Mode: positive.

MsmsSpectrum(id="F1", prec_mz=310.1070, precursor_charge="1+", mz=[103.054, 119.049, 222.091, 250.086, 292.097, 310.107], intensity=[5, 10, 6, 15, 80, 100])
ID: [M+H]+ of C18H15NO4; best candidate, uncertain: O=C(O)CCc1nc(-c2ccc(O)cc2)c(-c2ccccc2)o1. Class: Azoles. Eluted at 13.3 min.
Assigned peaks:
- 103.054 = C8H7+
- 119.049 = C8H7O+ (C10H9NO3 lost)
- 222.091 = C15H12NO+ (C3H4O3 lost)
- 250.086 = C16H12NO2+ (C2H4O2 lost)
- 292.097 = C18H14NO3+ (H2O lost)
- 310.107 = precursor
Structure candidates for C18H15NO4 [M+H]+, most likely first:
- O=C(O)CCc1nc(-c2ccc(O)cc2)c(-c2ccccc2)o1 (53%)
- O=C(O)CCc1nc(-c2ccccc2)c(-c2ccc(O)cc2)o1 (11%)
- something else (36%)

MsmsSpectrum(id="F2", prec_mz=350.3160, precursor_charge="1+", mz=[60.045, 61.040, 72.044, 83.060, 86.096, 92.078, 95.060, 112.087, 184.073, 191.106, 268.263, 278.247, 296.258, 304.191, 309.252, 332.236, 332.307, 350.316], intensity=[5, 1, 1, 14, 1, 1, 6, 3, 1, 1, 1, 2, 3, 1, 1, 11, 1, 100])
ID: Likely formula C21H39N3O ([M+H]+, ion C21H40N3O+). Eluted at 13.3 min.
Assigned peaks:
- 60.045 = C2H6NO+
- 72.044 = C3H6NO+
- 83.060 = C4H7N2+
- 86.096 = C5H12N+
- 95.060 = C5H7N2+
- 112.087 = C5H10N3+
- 268.263 = C17H34NO+ (C4H6N2 lost)
- 278.247 = C18H32NO+ (C3H8N2 lost)
- 350.316 = precursor

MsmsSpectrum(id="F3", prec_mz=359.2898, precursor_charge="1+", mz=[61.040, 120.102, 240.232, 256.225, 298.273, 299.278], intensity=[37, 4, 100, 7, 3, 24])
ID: Ion formula probably C19H39N2O4+. Eluted at 13.3 min.
Assigned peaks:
- 240.232 = C15H30NO+ (C4H9NO3 lost)

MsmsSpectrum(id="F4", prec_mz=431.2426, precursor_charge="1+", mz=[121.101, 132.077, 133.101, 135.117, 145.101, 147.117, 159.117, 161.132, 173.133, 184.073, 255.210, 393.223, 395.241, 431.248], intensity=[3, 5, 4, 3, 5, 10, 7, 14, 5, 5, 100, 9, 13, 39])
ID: Likely Androsterone glucuronide, CC12CCC3C(CCC4CC(OC5OC(C(=O)O)C(O)C(O)C5O)CCC43C)C1CCC2=O or a close isomer (C25H38O8, [M+H-2H2O]+). Class: Steroids and steroid derivatives. Eluted at 13.4 min.
Assigned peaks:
- 145.101 = C11H13+
- 147.117 = C11H15+
- 159.117 = C12H15+
- 161.132 = C12H17+
- 173.133 = C13H17+
- 255.210 = C19H27+ (C6H8O6 lost)
Structure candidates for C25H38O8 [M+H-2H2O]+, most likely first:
- Androsterone glucuronide, CC12CCC3C(CCC4CC(OC5OC(C(=O)O)C(O)C(O)C5O)CCC43C)C1CCC2=O (78%)
- 5alpha-dihydrotestosterone 17-O-(beta-glucuronate), CC12CCC(=O)CC1CCC1C2CCC2(C)C(OC3OC(C(=O)O)C(O)C(O)C3O)CCC12 (6%)
- something else (16%)

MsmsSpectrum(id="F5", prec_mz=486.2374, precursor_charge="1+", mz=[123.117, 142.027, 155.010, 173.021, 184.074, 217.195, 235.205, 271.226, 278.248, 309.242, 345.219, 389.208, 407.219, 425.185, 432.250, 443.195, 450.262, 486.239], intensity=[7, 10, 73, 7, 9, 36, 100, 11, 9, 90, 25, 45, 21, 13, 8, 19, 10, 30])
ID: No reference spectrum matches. Formula: undetermined. Neutral losses: C2H8NO4P to 345.219. Fragments with one fitting formula: 123.117 C9H15+. Eluted at 13.4 min.

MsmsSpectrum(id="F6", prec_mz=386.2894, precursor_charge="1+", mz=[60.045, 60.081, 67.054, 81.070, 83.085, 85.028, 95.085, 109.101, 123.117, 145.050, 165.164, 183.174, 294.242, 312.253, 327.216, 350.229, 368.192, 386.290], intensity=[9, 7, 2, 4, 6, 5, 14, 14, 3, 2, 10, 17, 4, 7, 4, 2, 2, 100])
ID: Likely formula C21H39NO5 ([M+H]+, ion C21H40NO5+). Eluted at 13.4 min.
Assigned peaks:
- 60.045 = C2H6NO+
- 60.081 = C3H10N+
- 67.054 = C5H7+
- 81.070 = C6H9+
- 83.085 = C6H11+
- 85.028 = C4H5O2+
- 95.085 = C7H11+
- 109.101 = C8H13+
- 123.117 = C9H15+
- 145.050 = C6H9O4+
- 165.164 = C12H21+
- 183.174 = C12H23O+
- 294.242 = C18H32NO2+ (C3H8O3 lost)
- 312.253 = C18H34NO3+ (C3H6O2 lost)
- 327.216 = C18H31O5+ (C3H9N lost)
- 386.290 = precursor

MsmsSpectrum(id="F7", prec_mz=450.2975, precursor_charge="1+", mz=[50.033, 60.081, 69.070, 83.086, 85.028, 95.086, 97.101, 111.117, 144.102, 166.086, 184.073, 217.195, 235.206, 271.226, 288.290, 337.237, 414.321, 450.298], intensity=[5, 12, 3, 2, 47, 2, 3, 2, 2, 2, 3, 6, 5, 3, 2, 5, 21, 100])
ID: Ion formula C22H45NO6P+; adduct and structure open. This scan alone may not settle the call. Eluted at 13.4 min.
Assigned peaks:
- 60.081 = C3H10N+
- 69.070 = C5H9+
- 83.086 = C6H11+
- 85.028 = C4H5O2+
- 95.086 = C7H11+
- 97.101 = C7H13+
- 111.117 = C8H15+
- 144.102 = C7H14NO2+
- 166.086 = C9H12NO2+
- 184.073 = C5H15NO4P+
- 217.195 = C16H25+
- 235.206 = C16H27O+
- 271.226 = C16H31O3+ (C6H14NO3P lost)
- 288.290 = C17H38NO2+ (C5H7O4P lost)
- 450.298 = precursor

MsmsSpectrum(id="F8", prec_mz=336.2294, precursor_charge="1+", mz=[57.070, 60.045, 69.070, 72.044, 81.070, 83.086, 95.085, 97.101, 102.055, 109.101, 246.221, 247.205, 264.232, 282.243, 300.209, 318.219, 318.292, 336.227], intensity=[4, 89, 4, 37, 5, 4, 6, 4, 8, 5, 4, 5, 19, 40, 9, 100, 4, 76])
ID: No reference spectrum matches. Ranked ion formulas (unconfirmed): C18H35KNO2+ (95% of fragment height). Neutral losses: H2O to 318.219. Fragments with one fitting formula: 102.055 C4H8NO2+, 95.085 C7H11+, 81.070 C6H9+, 72.044 C3H6NO+, 60.045 C2H6NO+. Eluted at 13.5 min.

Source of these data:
Organism or sample type: Homo sapiens
Sample: method: LC-MS/MS positive, data-dependent MS2 setting IE0; material: vaginal fluid
Dataset: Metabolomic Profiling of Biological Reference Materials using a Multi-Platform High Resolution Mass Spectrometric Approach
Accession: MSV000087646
